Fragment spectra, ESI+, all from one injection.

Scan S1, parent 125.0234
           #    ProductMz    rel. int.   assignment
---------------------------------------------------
           1      125.024           94 C6H5O3+ (precursor)
           2      110.097            5
           3      108.045           12
           4       98.061            9
           5       97.077            5
           6       97.065            9
           7       97.029          100 C5H5O2+ (loss of CO)
           8       96.081            6
           9       84.966            7
          10       84.045            5
          11       83.050            6
          12       79.055           13
          13       79.019           24 C5H3O+ (loss of CH2O2)
          14       69.034           32 C4H5O+ (loss of C2O2)
          15       55.019            8 C3H3O+ (loss of C3H2O2)
C6H5O3+; most likely C6H4O3 as [M+H]+. No structure assigned. Observed at 26 s.
Structure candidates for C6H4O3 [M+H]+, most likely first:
2,5-Furandicarboxaldehyde, O=Cc1ccc(C=O)o1: 0.12
6-oxopyran-3-carbaldehyde, O=Cc1ccc(=O)oc1: 0.04
2-(5-oxofuran-2-ylidene)acetaldehyde, O=CC=C1C=CC(=O)O1: 0.04
7,8-dioxabicyclo[4.2.0]octa-1,3,5-trien-2-ol, Oc1cccc2ooc12: 0.03
none of these: 0.77

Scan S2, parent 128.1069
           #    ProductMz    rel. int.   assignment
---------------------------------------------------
           1      128.108           55 C7H14NO+ (precursor)
           2      110.061           14
           3      110.032           12
           4      100.076           66 C5H10NO+ (loss of C2H4)
           5       86.963           10
           6       86.061           17 C4H8NO+ (loss of C3H6)
           7       84.045           10 C4H6NO+ (loss of C3H8)
           8       83.050           19 C5H7O+ (loss of C2H7N)
           9       83.013           10
          10       82.066          100 C5H8N+ (loss of C2H6O)
          11       82.030           12
          12       72.045            9 C3H6NO+ (loss of C4H8)
          13       71.050           10 C4H7O+ (loss of C3H7N)
          14       70.066            9 C4H8N+ (loss of C3H6O)
          15       69.034           14 C4H5O+ (loss of C3H9N)
          16       56.050           10 C3H6N+ (loss of C4H8O)
          17       55.055           20 C4H7+ (loss of C3H7NO)
          18       55.019            8 C3H3O+ (loss of C4H11N)
C7H14NO+; most likely C7H13NO as [M+H]+. No structure assigned. Observed at 30 s.

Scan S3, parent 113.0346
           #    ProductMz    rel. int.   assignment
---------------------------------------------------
           1      113.035          100 C4H5N2O2+ (precursor)
           2       96.009           24 C4H2NO2+ (loss of NH3)
           3       95.086            3
           4       95.050            5
           5       95.025            3 C4H3N2O+ (loss of H2O)
           6       95.014           11
           7       86.061            4
           8       85.065            2
           9       85.029            5
          10       71.050            4
          11       71.014            2 C3H3O2+ (loss of CH2N2)
          12       70.030           39 C3H4NO+ (loss of HNCO)
          13       69.034            3
          14       68.050            5
          15       67.055           11
          16       67.019            9
          17       57.034            9 C3H5O+ (loss of CN2O)
          18       55.019            3 C3H3O+ (loss of CH2N2O)
Likely Uracil, O=c1cc[nH]c(=O)[nH]1 (C4H4N2O2, [M+H]+). Observed at 30 s.
Structure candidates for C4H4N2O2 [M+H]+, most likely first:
Uracil, O=c1cc[nH]c(=O)[nH]1: 0.74
none of these: 0.26

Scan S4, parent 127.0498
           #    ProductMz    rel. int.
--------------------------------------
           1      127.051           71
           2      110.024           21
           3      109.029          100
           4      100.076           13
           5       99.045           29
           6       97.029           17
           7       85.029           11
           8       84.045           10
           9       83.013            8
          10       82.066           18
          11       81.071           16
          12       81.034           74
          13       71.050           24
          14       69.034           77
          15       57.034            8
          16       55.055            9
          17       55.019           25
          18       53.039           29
C5H7N2O2+; most likely C5H6N2O2 as [M+H]+. No structure assigned. Observed at 31 s.

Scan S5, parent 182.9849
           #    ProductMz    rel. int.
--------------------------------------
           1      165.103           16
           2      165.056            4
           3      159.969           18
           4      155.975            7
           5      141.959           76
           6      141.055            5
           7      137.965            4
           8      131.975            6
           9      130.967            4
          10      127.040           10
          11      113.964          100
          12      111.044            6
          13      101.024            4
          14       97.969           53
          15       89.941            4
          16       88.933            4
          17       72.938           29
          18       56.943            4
Reads as inorganic or metal-containing ion. Observed at 33 s.

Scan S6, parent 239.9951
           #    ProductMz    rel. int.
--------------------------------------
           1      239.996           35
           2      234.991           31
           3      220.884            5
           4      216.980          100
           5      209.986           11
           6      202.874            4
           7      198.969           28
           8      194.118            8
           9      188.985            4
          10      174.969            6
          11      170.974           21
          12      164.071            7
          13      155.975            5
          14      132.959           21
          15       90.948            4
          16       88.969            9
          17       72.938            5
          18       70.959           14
Reads as inorganic or metal-containing ion. Observed at 33 s.

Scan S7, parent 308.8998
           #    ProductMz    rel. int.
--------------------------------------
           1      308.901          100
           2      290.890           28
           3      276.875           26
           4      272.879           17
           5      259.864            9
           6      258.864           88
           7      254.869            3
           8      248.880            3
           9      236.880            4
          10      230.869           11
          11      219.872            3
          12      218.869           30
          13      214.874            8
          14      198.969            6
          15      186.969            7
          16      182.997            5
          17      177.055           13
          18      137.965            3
Reads as inorganic or metal-containing ion. Observed at 33 s.

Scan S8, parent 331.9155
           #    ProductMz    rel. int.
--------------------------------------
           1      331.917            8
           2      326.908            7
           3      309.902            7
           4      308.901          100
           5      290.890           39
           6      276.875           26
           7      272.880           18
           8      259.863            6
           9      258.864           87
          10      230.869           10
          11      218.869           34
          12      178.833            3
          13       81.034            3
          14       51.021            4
Reads as inorganic or metal-containing ion. Observed at 33 s.

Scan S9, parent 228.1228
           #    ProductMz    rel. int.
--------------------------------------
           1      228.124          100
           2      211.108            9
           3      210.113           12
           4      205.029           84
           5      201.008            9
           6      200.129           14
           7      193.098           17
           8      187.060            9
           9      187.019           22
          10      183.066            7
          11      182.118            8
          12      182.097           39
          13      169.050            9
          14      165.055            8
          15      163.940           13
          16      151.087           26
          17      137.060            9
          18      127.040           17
Ion formula probably C11H18NO4+. This scan alone may not settle the call. Observed at 34 s.

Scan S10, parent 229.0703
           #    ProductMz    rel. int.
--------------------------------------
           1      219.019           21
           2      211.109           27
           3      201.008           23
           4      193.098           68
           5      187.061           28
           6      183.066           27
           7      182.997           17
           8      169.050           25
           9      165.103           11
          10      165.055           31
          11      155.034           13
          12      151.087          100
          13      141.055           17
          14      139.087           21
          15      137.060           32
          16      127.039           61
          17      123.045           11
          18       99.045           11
Ion formula probably C10H13O6+. Observed at 34 s.

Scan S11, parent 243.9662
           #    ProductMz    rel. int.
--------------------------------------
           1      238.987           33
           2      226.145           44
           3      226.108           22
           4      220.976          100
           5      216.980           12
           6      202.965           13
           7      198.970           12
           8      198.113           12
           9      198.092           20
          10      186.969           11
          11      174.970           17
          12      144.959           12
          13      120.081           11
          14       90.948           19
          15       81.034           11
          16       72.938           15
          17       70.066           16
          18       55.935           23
Reads as inorganic or metal-containing ion. Observed at 34 s.

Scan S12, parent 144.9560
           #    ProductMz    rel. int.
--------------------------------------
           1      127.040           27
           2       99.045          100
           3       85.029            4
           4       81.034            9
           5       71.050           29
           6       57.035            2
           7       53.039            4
No annotation. Observed at 34 s.

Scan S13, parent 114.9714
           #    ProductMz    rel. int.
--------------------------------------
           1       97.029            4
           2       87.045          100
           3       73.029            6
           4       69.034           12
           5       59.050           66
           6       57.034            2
Unknown. Observed at 34 s.

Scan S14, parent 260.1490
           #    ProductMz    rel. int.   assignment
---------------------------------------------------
           1      260.150           26 C12H22NO5+ (precursor)
           2      243.142            5
           3      242.173            7
           4      242.140          100 C12H20NO4+ (loss of H2O)
           5      242.104            6
           6      233.166            7
           7      231.044            6
           8      218.980            9
           9      214.144            5 C11H20NO3+ (loss of CH2O2)
          10      214.107           14
          11      206.033            8
          12      205.029            8
          13      182.118            9 C10H16NO2+ (loss of C2H6O3)
          14      136.076            9   C8H10NO+
          15      120.081           17    C8H10N+
          16       86.097           10    C5H12N+
          17       81.034           12     C5H5O+
          18       70.066           14     C4H8N+
C12H22NO5+; most likely C12H21NO5 as [M+H]+. No structure assigned. Observed at 34 s.

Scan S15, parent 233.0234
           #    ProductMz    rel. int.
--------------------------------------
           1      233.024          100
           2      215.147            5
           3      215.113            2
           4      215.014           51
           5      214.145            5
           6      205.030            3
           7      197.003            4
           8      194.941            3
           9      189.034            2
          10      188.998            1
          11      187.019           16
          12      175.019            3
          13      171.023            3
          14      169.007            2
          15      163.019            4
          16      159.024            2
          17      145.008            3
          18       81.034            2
Ranked ion formulas (unconfirmed): C7H9N2O5S+ (56% of fragment height). Precursor loses H2O to 215.014, CH2O2 to 187.019. Observed at 35 s.

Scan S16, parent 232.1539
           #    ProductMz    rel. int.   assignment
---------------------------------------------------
           1      232.155           33 C11H22NO4+ (precursor)
           2      215.014           44
           3      214.182            4
           4      214.144          100 C11H20NO3+ (loss of H2O)
           5      214.109           24
           6      208.956            5
           7      205.029            5
           8      204.103            8
           9      196.133            4
          10      187.019           17
          11      166.123            7 C10H16NO+ (loss of CH6O3)
          12      142.123            5 C8H16NO+ (loss of C3H6O3)
          13      111.044            4
          14      100.076            5   C5H10NO+
          15       88.076            6   C4H10NO+
          16       86.097           13    C5H12N+
          17       85.029            4
          18       81.034            9     C5H5O+
Ion formula probably C11H22NO4+. Observed at 35 s.

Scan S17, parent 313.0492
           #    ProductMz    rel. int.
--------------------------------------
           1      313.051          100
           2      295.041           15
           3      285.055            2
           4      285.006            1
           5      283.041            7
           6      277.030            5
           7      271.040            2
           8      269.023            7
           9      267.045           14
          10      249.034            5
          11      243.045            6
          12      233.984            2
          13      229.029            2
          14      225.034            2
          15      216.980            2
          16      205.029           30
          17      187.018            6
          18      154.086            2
Ranked ion formulas (unconfirmed): C12H13N2O6S+ (77% of fragment height). Precursor loses H2O to 295.041, CH2O to 283.041, CH2O2 to 267.045, CH2O2 + H2O to 249.034. Observed at 35 s.

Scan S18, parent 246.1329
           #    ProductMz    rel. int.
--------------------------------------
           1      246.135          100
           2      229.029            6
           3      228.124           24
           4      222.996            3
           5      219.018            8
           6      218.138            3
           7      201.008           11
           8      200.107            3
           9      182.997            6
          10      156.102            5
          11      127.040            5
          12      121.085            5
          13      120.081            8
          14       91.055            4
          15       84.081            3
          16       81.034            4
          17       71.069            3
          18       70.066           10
Precursor loses H2O to 228.124, CO to 218.138, C6H10O5 to 84.081. Fragments with one fitting formula: 156.102 C8H14NO2+, 127.040 C6H7O3+, 120.081 C8H10N+, 91.055 C7H7+, 84.081 C5H10N+, 81.034 C5H5O+, 70.066 C4H8N+. Commonly read as 120.081 (phenylalanine immonium), 91.055 (benzyl or tropylium), 70.066 (proline immonium), though other structures fit. Observed at 35 s.

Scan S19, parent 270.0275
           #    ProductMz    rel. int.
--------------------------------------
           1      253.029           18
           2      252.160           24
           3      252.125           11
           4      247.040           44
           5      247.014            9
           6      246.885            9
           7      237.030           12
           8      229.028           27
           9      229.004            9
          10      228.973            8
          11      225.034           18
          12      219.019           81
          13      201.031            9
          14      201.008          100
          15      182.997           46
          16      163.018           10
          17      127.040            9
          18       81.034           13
Reads as iron adduct ion (FeC7H15N2O4Na+). Observed at 35 s.

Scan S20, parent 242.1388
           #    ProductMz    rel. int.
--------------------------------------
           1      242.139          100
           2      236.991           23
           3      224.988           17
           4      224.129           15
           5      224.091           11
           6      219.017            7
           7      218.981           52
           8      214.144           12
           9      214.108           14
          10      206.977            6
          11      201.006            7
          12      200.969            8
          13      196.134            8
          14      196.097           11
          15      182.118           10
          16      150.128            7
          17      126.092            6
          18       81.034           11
Ion formula probably C12H20NO4+. This ion alone may not settle the call. Observed at 36 s.

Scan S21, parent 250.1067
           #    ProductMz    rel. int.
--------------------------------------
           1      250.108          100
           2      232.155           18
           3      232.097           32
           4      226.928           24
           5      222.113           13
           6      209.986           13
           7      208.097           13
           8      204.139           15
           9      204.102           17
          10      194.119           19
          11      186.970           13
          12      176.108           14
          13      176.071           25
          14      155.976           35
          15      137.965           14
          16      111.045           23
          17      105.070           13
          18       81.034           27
Precursor loses H2O to 232.097, C2H2O to 208.097, CH2O2 to 204.102, C2H2O3 to 176.108. Fragments with one fitting formula: 111.045 C6H7O2+, 105.070 C8H9+, 81.034 C5H5O+. Observed at 36 s.

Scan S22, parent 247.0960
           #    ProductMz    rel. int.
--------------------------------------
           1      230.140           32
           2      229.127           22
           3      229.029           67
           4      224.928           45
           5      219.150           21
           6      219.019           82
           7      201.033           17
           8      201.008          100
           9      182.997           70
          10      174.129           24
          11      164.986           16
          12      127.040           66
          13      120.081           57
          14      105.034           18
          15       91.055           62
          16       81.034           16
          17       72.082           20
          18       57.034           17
Fragments with one fitting formula: 127.040 C6H7O3+, 91.055 C7H7+, 81.034 C5H5O+, 72.082 C4H10N+, 57.034 C3H5O+. Commonly read as 91.055 (benzyl or tropylium), though other structures fit. Observed at 36 s.

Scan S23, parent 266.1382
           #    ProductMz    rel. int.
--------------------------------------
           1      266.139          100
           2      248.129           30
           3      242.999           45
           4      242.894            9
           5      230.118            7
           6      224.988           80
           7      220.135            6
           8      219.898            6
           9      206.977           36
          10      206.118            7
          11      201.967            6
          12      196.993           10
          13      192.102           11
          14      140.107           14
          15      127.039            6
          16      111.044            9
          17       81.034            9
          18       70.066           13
Ion formula probably C14H20NO4+. The call may need more than this one scan. Observed at 36 s.

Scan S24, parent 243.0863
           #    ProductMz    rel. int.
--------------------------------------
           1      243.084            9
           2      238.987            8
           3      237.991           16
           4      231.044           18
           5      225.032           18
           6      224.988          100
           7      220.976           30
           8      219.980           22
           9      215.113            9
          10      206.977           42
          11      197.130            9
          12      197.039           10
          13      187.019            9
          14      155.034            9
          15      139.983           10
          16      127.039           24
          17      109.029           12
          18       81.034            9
Fragments with one fitting formula: 127.039 C6H7O3+, 109.029 C6H5O2+, 81.034 C5H5O+. Observed at 36 s.

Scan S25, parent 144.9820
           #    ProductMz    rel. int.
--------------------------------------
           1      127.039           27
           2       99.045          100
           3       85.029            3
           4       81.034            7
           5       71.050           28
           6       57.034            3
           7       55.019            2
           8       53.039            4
Not annotated. Observed at 36 s.

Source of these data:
Source given for the study: cereal vinegar sediment (food)
MS platform: Q Exactive HF-X
Preparation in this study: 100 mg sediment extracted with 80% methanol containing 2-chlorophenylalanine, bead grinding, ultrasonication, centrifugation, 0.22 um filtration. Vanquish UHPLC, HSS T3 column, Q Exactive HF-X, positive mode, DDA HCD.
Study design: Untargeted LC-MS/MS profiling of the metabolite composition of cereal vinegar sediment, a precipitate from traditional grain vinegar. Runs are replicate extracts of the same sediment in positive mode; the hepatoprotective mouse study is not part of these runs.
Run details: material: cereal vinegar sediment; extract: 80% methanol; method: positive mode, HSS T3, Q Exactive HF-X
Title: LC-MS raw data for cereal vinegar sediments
Tags: cereal vinegar sediment, LC-MS
